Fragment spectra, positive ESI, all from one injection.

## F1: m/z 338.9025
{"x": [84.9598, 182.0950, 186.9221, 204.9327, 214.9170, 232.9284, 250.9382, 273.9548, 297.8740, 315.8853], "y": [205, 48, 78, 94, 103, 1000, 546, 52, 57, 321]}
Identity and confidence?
Reads as inorganic or metal-containing ion. RT 6.2 min.

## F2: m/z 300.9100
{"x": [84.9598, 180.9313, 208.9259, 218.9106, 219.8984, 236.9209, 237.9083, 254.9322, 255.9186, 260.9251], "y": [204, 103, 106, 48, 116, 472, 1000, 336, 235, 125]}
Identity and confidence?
Reads as inorganic or metal-containing ion. RT 6.2 min.

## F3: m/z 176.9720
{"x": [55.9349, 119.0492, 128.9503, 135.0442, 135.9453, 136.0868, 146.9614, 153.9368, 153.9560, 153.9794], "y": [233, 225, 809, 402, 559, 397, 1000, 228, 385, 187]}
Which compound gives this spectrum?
Reads as inorganic or metal-containing ion. RT 6.3 min.

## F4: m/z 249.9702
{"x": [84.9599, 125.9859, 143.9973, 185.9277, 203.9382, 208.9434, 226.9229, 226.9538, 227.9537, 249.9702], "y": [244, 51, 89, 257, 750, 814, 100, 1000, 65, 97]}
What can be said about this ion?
Reads as inorganic or metal-containing ion. RT 6.3 min.

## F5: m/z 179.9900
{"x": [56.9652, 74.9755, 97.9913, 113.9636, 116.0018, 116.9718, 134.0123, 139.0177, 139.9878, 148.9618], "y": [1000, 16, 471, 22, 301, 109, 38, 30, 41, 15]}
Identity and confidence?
Reads as inorganic or metal-containing ion. RT 6.3 min.

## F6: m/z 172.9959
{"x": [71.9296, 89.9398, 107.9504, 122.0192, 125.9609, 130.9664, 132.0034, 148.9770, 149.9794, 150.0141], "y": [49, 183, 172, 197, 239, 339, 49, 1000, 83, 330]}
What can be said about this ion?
Reads as inorganic or metal-containing ion. RT 6.3 min.

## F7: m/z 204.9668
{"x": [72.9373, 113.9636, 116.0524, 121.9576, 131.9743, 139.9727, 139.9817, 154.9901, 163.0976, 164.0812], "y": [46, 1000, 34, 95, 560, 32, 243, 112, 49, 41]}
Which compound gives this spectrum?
Reads as inorganic or metal-containing ion. RT 6.3 min.

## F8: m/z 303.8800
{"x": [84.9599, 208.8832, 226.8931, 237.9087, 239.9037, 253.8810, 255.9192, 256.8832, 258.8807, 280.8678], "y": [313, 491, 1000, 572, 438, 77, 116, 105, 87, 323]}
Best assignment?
Reads as inorganic or metal-containing ion. RT 6.3 min.

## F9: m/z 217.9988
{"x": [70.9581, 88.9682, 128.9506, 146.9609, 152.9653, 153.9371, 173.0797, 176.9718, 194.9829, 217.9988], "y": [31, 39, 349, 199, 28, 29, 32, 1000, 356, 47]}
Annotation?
Reads as inorganic or metal-containing ion. RT 6.4 min.

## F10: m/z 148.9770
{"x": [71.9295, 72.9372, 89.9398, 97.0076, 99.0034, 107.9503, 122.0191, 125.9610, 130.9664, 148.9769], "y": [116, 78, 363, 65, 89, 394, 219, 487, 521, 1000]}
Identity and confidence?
Reads as inorganic or metal-containing ion. RT 6.4 min.

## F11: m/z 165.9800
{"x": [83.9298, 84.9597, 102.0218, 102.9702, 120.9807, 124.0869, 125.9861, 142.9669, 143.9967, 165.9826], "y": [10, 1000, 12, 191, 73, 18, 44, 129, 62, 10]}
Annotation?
Reads as inorganic or metal-containing ion. RT 6.5 min.

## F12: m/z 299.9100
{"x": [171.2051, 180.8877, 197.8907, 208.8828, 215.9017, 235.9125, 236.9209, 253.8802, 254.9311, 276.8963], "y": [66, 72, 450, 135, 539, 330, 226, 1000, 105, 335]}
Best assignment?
Reads as inorganic or metal-containing ion. RT 6.5 min.

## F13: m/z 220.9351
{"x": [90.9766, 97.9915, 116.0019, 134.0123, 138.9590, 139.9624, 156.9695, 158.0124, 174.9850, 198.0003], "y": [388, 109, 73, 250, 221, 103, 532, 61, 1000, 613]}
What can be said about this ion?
Reads as inorganic or metal-containing ion. This scan alone may not settle the call. RT 6.5 min.

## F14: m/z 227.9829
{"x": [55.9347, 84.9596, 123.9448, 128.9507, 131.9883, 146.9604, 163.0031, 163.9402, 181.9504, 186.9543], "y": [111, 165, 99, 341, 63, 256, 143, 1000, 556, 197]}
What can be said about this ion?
Reads as inorganic or metal-containing ion. RT 6.7 min.

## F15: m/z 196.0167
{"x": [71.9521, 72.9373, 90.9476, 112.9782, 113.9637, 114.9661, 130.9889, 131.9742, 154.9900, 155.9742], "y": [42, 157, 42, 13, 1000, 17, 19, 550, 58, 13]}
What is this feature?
Reads as inorganic or metal-containing ion. RT 6.7 min.

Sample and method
Acquired on: Q Exactive
Sample metadata: method: C18 RP-UHPLC positive, Q Exactive; run type: blank
Title: cheese cultures - Jan 2018
Repository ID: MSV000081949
